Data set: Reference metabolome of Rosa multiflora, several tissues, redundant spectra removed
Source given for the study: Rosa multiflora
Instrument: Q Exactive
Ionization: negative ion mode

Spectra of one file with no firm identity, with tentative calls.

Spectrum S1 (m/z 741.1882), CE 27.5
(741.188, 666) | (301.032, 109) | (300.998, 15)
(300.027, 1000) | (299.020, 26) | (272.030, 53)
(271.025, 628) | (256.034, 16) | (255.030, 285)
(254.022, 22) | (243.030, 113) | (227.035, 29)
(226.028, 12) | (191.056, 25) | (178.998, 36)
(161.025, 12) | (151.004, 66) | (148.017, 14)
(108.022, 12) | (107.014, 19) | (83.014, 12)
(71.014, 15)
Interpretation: Tentatively CC1OC(OCC2OC(Oc3c(-c4ccc(O)c(O)c4)oc4cc(O)cc(O)c4c3=O)C(OC3OCC(O)(CO)C3O)C(O)C2O)C(O)C(O)C1O or a related isomer (C32H38O20, [M-H]-). Class: Flavonoids. Estimated probability 0.52.
Peak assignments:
  243.030: C13H7O5-
  300.027: C15H8O7-•
  741.188: C32H37O20- (precursor)
Structure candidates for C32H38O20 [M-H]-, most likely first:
  CC1OC(OCC2OC(Oc3c(-c4ccc(O)c(O)c4)oc4cc(O)cc(O)c4c3=O)C(OC3OCC(O)(CO)C3O)C(O)C2O)C(O)C(O)C1O (0.20)
  Helicianeoide B, CC1OC(Oc2c(-c3ccc(O)c(O)c3)oc3cc(O)cc(O)c3c2=O)C(OC2OC(COC3OCC(O)C(O)C3O)C(O)C(O)C2O)C(O)C1O (0.05)
  quercetin 3-(2G-xylosylrutinoside), CC1OC(OCC2OC(Oc3c(-c4ccc(O)c(O)c4)oc4cc(O)cc(O)c4c3=O)C(OC3OCC(O)C(O)C3O)C(O)C2O)C(O)C(O)C1O (0.05)
  not listed (0.70)

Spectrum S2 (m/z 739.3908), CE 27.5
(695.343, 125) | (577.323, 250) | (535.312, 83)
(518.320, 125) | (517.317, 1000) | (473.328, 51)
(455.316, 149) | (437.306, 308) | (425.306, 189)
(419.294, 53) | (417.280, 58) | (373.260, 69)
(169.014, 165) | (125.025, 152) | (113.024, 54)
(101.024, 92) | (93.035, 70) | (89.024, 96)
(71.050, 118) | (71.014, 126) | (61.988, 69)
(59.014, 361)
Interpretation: [M+CH3COO]- of C36H56O12; probably Suavissimoside R1, CC1CCC2(C(=O)OC3OC(CO)C(O)C(O)C3O)CCC3(C)C(=CCC4C5(C)CC(O)C(O)C(C)(C(=O)O)C5CCC43C)C2C1(C)O or a near isomer. Estimated probability 0.79.
Peak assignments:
  59.014: C2H3O2-
  71.014: C3H3O2-
  71.050: C4H7O-
  89.024: C3H5O3-
  93.035: C6H5O-
  101.024: C4H5O3-
  113.024: C5H5O3-
  125.025: C6H5O3-
  169.014: C7H5O5-
  373.260: C20H37O6-
  425.306: C28H41O3-
  437.306: C29H41O3-
  473.328: C29H45O5-
  517.317: C30H45O7-
  535.312: C26H47O11-
  577.323: C28H49O12-

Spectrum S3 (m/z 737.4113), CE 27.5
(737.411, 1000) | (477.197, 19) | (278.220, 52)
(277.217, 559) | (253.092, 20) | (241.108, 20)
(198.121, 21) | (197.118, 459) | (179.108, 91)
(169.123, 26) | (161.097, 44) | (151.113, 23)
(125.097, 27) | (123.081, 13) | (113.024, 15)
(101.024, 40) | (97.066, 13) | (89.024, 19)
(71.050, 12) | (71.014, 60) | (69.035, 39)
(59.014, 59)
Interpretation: Likely formula C39H62O13 ([M-H]-, ion C39H61O13-). Estimated probability 0.77.
Peak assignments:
  59.014: C2H3O2-
  69.035: C4H5O-
  71.014: C3H3O2-
  101.024: C4H5O3-
  125.097: C8H13O-
  151.113: C10H15O-
  161.097: C11H13O-
  169.123: C10H17O2-
  179.108: C11H15O2-
  197.118: C11H17O3-
  277.217: C18H29O2-
  737.411: C39H61O13- (precursor)
